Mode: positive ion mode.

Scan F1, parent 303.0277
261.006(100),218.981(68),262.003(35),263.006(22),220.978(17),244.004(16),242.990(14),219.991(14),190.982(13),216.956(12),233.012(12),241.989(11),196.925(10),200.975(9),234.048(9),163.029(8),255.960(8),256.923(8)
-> Tentative formulas, best first: C10H11N2O7S+, score 0.40. Retention 0.2 min.

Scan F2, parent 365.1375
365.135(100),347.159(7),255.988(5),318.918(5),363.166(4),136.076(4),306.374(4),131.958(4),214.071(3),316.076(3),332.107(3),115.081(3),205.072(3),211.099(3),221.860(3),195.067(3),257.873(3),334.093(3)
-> Tentative composition C20H22NaO5+. This ion alone may not settle the call. Retention 2.3 min.

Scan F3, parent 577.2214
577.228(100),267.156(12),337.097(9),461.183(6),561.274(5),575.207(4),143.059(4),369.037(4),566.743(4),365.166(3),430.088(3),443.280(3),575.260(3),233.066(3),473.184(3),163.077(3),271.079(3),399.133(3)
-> Tentative composition C27H38NaO12+. This ion alone may not settle the call. Retention 2.7 min.

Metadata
Organism or sample type: Homo sapiens
Instrument: maXis
Clinical group: healthy
Material: feces
Project: DrugMetabolism
Accession: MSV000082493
